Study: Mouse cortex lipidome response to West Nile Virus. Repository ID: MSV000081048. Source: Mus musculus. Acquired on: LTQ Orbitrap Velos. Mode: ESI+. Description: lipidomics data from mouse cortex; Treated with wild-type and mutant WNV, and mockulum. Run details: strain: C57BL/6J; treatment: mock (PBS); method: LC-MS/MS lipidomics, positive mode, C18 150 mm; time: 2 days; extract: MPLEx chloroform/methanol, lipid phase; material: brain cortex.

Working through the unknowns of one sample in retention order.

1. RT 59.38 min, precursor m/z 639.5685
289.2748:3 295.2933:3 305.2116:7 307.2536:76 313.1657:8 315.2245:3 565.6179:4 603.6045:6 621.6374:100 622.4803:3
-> Ion formula probably C43H75O3+. A better scan would help confirm this. Much of the strong signal is not assigned to this ion.

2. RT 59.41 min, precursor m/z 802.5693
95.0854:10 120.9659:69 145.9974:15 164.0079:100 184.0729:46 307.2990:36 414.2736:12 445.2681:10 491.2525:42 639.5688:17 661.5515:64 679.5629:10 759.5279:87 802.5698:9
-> Mass differences fit C2H8NO4P to 661.5515. Ion formula probably C45H82NNaO7P+. Likely class: Glycerophospholipids.

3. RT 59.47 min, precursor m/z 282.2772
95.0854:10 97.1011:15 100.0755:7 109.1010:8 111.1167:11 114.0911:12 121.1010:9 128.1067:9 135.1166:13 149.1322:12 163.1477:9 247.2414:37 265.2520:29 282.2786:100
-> Mass differences fit NH3 to 265.2520, H2O + NH3 to 247.2414. A weak lead: FA 18:1 amide, C18H35NO, [M+H]+.

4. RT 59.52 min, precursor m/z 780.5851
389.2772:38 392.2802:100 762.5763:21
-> Mass differences fit H2O to 762.5763. C45H83NO7P+; most likely C45H82NO7P as [M+H]+. No structure assigned.

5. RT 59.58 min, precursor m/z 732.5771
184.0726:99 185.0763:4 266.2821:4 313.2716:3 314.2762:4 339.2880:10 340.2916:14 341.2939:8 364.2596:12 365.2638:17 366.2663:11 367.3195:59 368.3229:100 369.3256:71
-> Ion formula probably C41H81NO7P+. The selected precursor is its M+2 isotope peak.

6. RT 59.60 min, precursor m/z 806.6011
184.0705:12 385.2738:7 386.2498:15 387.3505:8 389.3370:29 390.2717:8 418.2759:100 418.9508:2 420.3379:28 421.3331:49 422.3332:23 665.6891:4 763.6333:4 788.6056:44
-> Ion formula probably C47H85NO7P+. A better scan would help confirm this.

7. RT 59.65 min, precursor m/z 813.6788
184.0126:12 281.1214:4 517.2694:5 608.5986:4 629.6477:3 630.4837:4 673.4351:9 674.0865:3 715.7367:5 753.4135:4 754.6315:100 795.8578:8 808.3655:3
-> Lipid SM 42:2;O2 (C47H93N2O6P, [M+H]+); chains and positions are not fixed. A better scan would help confirm this.

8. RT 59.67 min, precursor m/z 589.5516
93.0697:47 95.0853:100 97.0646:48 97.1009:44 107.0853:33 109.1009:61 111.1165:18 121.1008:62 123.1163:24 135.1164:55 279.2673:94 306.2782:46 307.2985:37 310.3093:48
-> C39H73O3+; most likely C39H72O3 as [M+H]+. No structure assigned.

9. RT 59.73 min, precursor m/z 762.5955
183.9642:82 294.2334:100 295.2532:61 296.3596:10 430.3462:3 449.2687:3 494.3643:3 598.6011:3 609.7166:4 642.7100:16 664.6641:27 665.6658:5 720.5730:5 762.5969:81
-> Ion formula probably C42H85NO8P+.

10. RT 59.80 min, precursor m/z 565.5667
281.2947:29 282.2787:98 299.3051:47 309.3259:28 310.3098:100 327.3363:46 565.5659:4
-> Likely N-[2-(hexadecanoylamino)ethyl]octadecanamide, CCCCCCCCCCCCCCCCCC(=O)NCCNC(=O)CCCCCCCCCCCCCCC or a close isomer (C36H72N2O2, [M+H]+). Likely class: Fatty Acyls.
Possible structures for C36H72N2O2 [M+H]+ (probability): N-[2-(hexadecanoylamino)ethyl]octadecanamide, CCCCCCCCCCCCCCCCCC(=O)NCCNC(=O)CCCCCCCCCCCCCCC (0.73) | none of these (0.27)

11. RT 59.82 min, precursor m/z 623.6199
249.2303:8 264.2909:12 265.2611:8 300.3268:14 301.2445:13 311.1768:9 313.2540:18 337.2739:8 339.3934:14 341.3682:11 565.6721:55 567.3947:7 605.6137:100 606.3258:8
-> Likely inorganic or metal-containing ion. A better scan would help confirm this.

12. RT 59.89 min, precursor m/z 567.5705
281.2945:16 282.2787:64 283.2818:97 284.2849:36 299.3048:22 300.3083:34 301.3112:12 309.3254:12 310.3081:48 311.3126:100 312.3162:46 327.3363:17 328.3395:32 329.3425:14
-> The ion is C36H73N2O2+. The selected precursor is its M+2 isotope peak.

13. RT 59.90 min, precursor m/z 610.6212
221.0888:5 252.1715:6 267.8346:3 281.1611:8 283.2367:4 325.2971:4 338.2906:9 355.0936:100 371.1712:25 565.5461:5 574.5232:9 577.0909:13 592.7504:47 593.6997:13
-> Likely siloxane background ion. A better scan would help confirm this.

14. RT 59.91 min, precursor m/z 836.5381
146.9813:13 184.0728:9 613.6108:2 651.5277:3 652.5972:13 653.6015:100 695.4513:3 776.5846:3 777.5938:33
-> The ion is C46H79NO10P+. A better scan would help confirm this.

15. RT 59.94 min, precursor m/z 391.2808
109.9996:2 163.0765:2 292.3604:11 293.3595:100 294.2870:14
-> Ion formula probably C24H39O4+. A better scan would help confirm this.

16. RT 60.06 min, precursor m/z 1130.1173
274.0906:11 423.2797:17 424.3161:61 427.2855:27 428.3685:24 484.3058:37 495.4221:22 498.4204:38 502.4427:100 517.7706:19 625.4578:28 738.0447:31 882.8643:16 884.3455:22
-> The ion is C72H145N4O4+. This ion alone may not settle the call.

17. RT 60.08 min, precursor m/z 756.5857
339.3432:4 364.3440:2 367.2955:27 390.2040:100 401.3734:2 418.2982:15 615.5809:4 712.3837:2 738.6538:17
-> Ion formula probably C43H83NO7P+. A better scan would help confirm this.

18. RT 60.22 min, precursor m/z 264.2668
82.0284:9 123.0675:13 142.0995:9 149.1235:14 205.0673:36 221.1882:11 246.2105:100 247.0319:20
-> Ion formula probably C18H34N+. This ion alone may not settle the call.

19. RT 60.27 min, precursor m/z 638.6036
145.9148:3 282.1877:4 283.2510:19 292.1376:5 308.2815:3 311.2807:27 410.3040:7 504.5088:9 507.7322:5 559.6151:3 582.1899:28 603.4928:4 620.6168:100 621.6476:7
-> Ion formula probably C40H80NO4+. A better scan would help confirm this. Much of the strong signal is not assigned to this ion.

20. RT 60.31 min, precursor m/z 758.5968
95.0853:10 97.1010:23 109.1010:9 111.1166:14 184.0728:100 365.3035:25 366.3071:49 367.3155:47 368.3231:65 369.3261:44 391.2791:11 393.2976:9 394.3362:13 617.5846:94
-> Small ions: 111.1166 C8H15+, 109.1010 C8H13+, 97.1010 C7H13+, 95.0853 C7H11+.

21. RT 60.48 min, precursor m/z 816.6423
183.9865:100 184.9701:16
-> Ion formula probably C46H91NO8P+.

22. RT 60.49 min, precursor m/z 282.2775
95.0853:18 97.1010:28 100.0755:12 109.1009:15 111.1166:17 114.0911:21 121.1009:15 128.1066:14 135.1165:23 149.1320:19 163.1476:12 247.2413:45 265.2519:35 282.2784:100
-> Mass differences fit NH3 to 265.2519, H2O + NH3 to 247.2413. Main product ions: 265.2519 C18H33O+, 247.2413 C18H31+. A weak lead: FA 18:1 amide, C18H35NO, [M+H]+.

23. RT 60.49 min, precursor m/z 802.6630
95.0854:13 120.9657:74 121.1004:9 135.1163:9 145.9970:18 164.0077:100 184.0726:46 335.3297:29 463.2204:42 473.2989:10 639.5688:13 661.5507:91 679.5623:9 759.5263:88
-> Ion formula probably C46H93NO7P+. A better scan would help confirm this.

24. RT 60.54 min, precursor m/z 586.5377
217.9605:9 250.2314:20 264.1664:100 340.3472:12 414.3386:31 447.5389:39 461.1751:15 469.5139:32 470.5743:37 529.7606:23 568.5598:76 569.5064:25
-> The ion is C35H72NO5+. A better scan would help confirm this.

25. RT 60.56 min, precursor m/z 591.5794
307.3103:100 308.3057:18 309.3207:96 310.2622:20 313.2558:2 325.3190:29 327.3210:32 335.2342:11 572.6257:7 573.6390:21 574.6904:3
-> Ion formula probably C38H75N2O2+. A better scan would help confirm this.

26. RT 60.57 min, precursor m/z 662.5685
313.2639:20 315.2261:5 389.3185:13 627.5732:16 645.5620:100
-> The ion is C41H76NO5+. A better scan would help confirm this. Much of the strong signal is not assigned to this ion.

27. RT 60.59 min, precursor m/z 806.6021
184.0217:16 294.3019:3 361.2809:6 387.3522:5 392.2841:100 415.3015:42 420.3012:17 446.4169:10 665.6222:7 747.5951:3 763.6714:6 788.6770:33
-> Ion formula probably C47H85NO7P+. Likely class: Glycerophospholipids.

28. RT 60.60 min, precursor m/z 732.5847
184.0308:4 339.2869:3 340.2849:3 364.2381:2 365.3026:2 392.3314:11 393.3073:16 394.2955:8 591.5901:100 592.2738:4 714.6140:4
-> Ion formula probably C41H83NO7P+. A better scan would help confirm this.

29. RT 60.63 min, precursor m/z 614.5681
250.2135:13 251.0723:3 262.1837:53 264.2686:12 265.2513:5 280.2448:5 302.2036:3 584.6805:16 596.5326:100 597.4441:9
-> Ion formula probably C37H76NO5+. A better scan would help confirm this.
